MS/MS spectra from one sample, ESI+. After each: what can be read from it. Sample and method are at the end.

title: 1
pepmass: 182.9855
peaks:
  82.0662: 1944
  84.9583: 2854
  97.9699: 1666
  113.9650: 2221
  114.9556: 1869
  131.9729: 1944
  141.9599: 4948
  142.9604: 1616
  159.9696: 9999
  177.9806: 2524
Reads as inorganic or metal-containing ion. RT 139 s.

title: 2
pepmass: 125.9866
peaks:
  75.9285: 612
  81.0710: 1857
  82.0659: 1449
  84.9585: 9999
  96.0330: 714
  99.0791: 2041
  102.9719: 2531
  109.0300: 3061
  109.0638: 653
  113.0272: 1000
Reads as inorganic or metal-containing ion. RT 140 s.

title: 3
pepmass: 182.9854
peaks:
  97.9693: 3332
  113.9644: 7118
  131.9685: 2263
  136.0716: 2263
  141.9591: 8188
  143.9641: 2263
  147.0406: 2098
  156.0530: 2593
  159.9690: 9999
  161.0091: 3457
Reads as inorganic or metal-containing ion. This scan alone may not settle the call. RT 141 s.

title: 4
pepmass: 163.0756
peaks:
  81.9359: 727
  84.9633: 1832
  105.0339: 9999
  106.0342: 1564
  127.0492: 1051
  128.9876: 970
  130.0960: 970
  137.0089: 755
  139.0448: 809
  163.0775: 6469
Candidate ion formulas, none certain: C10H11O2+, score 0.25. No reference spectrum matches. RT 144 s.

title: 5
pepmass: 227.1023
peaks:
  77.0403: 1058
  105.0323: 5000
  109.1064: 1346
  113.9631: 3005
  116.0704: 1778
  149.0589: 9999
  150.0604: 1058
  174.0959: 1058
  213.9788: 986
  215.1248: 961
Ion formula C10H15N2O4+; adduct and structure open. This scan alone may not settle the call. RT 144 s.

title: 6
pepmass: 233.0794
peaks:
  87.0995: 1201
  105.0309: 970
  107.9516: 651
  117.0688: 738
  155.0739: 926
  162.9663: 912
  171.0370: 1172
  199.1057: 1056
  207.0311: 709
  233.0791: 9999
Ion formula C11H14NaO4+; adduct and structure open. This ion alone may not settle the call. RT 145 s.

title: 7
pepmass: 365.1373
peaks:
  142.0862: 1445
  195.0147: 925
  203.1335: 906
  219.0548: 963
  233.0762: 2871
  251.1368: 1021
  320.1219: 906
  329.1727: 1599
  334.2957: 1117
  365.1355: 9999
Ion formula probably C20H22NaO5+. This scan alone may not settle the call. RT 145 s.

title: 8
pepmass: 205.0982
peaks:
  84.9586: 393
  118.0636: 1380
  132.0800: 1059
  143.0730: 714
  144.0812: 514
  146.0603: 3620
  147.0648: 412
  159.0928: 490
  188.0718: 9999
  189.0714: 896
Precursor loses NH3 to 188.0718. Ion formula C11H13N2O2+; adduct and structure open. This scan alone may not settle the call. RT 146 s.

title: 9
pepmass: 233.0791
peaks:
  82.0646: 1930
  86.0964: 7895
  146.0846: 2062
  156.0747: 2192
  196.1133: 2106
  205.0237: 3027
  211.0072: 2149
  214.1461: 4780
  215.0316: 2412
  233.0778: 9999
Fragments with one fitting formula: 86.0964 C5H12N+, 82.0646 C5H8N+. Formula: undetermined. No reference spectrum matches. RT 148 s.

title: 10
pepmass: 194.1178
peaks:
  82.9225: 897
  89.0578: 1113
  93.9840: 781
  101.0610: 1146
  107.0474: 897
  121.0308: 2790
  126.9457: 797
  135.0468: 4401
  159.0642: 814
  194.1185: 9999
Ion formula probably C11H16NO2+. RT 148 s.

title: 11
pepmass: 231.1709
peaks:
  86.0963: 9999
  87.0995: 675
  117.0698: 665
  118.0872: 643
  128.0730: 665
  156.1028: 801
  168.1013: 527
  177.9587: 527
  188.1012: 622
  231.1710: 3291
Likely formula C11H22N2O3 ([M+H]+, ion C11H23N2O3+). Likely class: Carboxylic acids and derivatives. RT 149 s.

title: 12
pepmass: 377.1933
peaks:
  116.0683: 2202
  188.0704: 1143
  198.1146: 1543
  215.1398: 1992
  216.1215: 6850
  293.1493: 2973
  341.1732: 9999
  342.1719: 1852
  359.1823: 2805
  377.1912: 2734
Precursor loses H2O to 359.1823, C6H10O5 to 215.1398. Ion formula probably C16H29N2O8+. This scan alone may not settle the call. RT 149 s.

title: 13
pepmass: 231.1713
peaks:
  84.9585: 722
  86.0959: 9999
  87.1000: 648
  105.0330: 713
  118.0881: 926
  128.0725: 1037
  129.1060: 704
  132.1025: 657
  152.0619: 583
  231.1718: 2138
Likely formula C11H22N2O3 ([M+H]+, ion C11H23N2O3+). Likely class: Carboxylic acids and derivatives. RT 150 s.

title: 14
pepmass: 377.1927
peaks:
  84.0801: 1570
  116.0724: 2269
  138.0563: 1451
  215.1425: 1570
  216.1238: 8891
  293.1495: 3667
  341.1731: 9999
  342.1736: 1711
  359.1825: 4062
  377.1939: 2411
Precursor loses H2O to 359.1825. Likely formula C16H28N2O8 ([M+H]+, ion C16H29N2O8+). Likely class: Carboxylic acids and derivatives. RT 150 s.
Ranked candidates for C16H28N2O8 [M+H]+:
- CC(C)C(NCC(=O)C(O)C(O)C(O)CO)C(=O)N1CCCC1C(=O)O (in silico): 0.11
- other: 0.89

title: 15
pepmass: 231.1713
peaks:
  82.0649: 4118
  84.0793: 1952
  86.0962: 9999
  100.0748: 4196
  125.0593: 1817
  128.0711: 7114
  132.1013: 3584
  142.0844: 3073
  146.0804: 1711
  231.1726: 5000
Fragments with one fitting formula: 128.0711 C6H10NO2+, 86.0962 C5H12N+, 82.0649 C5H8N+. Formula: undetermined. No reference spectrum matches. RT 151 s.

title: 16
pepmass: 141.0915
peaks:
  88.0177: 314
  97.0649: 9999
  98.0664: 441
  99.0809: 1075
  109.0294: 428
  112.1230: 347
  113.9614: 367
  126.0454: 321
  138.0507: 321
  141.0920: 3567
Precursor loses C2H2O to 99.0809. Likely formula C8H12O2 ([M+H]+, ion C8H13O2+). RT 152 s.

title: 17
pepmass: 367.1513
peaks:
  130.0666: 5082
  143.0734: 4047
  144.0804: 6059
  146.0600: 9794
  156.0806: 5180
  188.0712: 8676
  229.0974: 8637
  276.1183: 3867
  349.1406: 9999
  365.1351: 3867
Precursor loses H2O to 349.1406. [M+H]+ of C17H22N2O7; probably 1-beta-D-Glucopyranosyl-L-tryptophan, NC(Cc1cn(C2OC(CO)C(O)C(O)C2O)c2ccccc12)C(=O)O or a near isomer. RT 152 s.
Ranked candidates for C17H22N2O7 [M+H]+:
- Tryptophan 2-C-mannoside, NC(Cc1c(C2OC(CO)C(O)C(O)C2O)[nH]c2ccccc12)C(=O)O: 0.30
- 1-beta-D-Glucopyranosyl-L-tryptophan, NC(Cc1cn(C2OC(CO)C(O)C(O)C2O)c2ccccc12)C(=O)O: 0.22
- O=C(O)C1Cc2c([nH]c3ccccc23)C(C(O)C(O)C(O)C(O)CO)N1: 0.03
- other: 0.45

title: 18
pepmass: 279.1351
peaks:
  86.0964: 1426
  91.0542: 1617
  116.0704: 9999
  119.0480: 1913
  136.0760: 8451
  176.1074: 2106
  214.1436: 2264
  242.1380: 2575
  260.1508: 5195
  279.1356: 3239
[M+H]+ of C14H18N2O4; a weak lead is tyrosyl-proline, NC(Cc1ccc(O)cc1)C(=O)N1CCCC1C(=O)O or something close to it. Likely class: Carboxylic acids and derivatives. RT 152 s.
Ranked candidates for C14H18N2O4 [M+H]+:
- tyrosyl-proline, NC(Cc1ccc(O)cc1)C(=O)N1CCCC1C(=O)O: 0.57
- other: 0.43

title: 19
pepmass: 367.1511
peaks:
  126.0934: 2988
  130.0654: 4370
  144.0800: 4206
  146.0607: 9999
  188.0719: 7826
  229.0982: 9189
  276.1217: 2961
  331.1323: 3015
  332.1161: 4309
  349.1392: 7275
Precursor loses H2O to 349.1392. Tentatively 1-beta-D-Glucopyranosyl-L-tryptophan, NC(Cc1cn(C2OC(CO)C(O)C(O)C2O)c2ccccc12)C(=O)O (C17H22N2O7, [M+H]+). Likely class: Nucleoside and nucleotide analogues. RT 152 s.
Ranked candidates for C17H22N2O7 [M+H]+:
- 1-beta-D-Glucopyranosyl-L-tryptophan, NC(Cc1cn(C2OC(CO)C(O)C(O)C2O)c2ccccc12)C(=O)O: 0.68
- Tryptophan 2-C-mannoside, NC(Cc1c(C2OC(CO)C(O)C(O)C2O)[nH]c2ccccc12)C(=O)O: 0.09
- other: 0.23

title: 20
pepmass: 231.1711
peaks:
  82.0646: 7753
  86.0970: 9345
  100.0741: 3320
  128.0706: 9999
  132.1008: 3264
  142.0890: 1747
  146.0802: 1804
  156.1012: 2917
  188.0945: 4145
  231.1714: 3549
Ion formula probably C11H23N2O3+. RT 152 s.

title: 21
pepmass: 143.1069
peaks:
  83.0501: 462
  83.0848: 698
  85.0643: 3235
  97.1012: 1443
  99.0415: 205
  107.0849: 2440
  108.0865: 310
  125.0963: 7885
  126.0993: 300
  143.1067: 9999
Precursor loses H2O to 125.0963, 2 H2O to 107.0849, CH2O2 to 97.1012. Likely formula C8H14O2 ([M+H]+, ion C8H15O2+). RT 155 s.

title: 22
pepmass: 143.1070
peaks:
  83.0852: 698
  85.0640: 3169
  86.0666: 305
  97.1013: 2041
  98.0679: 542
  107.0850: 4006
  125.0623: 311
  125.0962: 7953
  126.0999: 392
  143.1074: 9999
Precursor loses H2O to 125.0962, 2 H2O to 107.0850, CH2O2 to 97.1013. Likely formula C8H14O2 ([M+H]+, ion C8H15O2+). This scan alone may not settle the call. RT 157 s.
Ranked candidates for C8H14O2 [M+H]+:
- gamma-Octanolactone, CCCCC1CCC(=O)O1: 0.09
- 3,6-Octanedione, CCC(=O)CCC(=O)CC: 0.04
- 6-methylheptane-2,5-dione, CC(=O)CCC(=O)C(C)C: 0.03
- 3-methylheptane-2,6-dione, CC(=O)CCC(C)C(C)=O: 0.03
- 2,5-Octanedione, CCCC(=O)CCC(C)=O: 0.03
- other: 0.78

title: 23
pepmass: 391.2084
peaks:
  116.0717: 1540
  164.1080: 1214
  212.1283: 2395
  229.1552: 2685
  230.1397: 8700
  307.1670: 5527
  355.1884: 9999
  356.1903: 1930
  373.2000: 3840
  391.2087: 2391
Precursor loses C6H10O5 to 229.1552. Ion formula probably C17H31N2O8+. This scan alone may not settle the call. RT 157 s.

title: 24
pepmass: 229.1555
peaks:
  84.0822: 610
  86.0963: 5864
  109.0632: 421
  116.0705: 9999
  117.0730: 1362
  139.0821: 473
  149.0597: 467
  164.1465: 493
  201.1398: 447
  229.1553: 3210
Likely formula C11H20N2O3 ([M+H]+, ion C11H21N2O3+). Likely class: Carboxylic acids and derivatives. This scan alone may not settle the call. RT 158 s.
Ranked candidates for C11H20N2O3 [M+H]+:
- H-Ile-Pro-OH, CCC(C)C(N)C(=O)N1CCCC1C(=O)O: 0.17
- Leucylproline, CC(C)CC(N)C(=O)N1CCCC1C(=O)O: 0.13
- other: 0.70

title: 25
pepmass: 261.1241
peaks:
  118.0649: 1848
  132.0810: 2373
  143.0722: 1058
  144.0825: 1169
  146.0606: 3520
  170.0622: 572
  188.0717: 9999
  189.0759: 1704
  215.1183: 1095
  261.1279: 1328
Precursor loses CH2O2 to 215.1183, C5H7NO3 to 132.0810. Likely formula C14H16N2O3 ([M+H]+, ion C14H17N2O3+). This scan alone may not settle the call. RT 158 s.

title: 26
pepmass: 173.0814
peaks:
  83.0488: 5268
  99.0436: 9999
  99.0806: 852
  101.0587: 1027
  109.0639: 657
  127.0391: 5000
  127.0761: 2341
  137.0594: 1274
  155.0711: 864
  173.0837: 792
Precursor loses 2 H2O to 137.0594, CH2O2 to 127.0761, C2H6O to 127.0391. Likely formula C8H12O4 ([M+H]+, ion C8H13O4+). RT 159 s.

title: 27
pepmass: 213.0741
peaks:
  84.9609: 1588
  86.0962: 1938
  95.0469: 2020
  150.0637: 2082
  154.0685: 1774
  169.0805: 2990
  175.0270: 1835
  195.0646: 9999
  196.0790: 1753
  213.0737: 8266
Formula: undetermined. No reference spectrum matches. RT 161 s.

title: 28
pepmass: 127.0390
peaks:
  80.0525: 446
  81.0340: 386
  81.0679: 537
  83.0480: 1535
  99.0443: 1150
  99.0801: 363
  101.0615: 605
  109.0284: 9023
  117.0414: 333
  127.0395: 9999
Precursor loses H2O to 109.0284, CO to 99.0443, CO2 to 83.0480. Ion formula C6H7O3+; adduct and structure open. This scan alone may not settle the call. RT 162 s.

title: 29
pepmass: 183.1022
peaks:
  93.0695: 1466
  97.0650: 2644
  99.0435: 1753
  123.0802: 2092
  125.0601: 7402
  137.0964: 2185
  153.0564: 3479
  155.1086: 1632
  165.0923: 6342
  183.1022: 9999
Precursor loses H2O to 165.0923, CH2O2 to 137.0964, C2H4O2 to 123.0802. Likely formula C10H14O3 ([M+H]+, ion C10H15O3+). RT 163 s.

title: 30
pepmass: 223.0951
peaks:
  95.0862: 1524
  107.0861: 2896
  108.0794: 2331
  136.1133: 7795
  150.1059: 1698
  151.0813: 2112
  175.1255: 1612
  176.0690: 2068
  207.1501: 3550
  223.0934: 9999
Ion formula probably C10H16NaO4+. This scan alone may not settle the call. RT 164 s.

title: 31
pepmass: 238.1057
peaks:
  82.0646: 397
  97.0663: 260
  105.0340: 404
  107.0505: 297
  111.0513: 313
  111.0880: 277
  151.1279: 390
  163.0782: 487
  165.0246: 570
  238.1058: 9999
Ion formula C10H17NNaO4+; adduct and structure open. This ion alone may not settle the call. RT 166 s.

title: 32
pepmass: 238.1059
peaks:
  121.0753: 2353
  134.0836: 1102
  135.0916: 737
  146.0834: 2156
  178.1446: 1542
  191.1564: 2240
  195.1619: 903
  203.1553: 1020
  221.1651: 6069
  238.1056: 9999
Ion formula C10H17NNaO4+; adduct and structure open. This ion alone may not settle the call. Some main peaks are unassigned, so the spectrum may be mixed. RT 168 s.

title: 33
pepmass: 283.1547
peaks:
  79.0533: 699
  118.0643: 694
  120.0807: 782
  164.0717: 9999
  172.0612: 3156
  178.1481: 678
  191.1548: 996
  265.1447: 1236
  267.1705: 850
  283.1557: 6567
Precursor loses H2O to 265.1447. Ion formula probably C15H23O5+. This scan alone may not settle the call. RT 169 s.

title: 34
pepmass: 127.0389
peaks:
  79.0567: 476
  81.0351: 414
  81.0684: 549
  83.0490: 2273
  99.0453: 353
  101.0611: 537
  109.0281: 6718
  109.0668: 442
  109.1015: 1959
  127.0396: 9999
Precursor loses H2O to 109.0281, CO2 to 83.0490. Ion formula C6H7O3+; adduct and structure open. This scan alone may not settle the call. RT 170 s.

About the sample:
Organism: Homo sapiens
MS platform: maXis
Study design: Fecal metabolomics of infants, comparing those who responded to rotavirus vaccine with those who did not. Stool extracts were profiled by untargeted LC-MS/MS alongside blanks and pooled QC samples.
Sample metadata: material: stool; extract: 90% ethanol; clinical group: rotavirus vaccine responder; treatment: antibiotic use: <1 month; cesarean delivery: No
Title: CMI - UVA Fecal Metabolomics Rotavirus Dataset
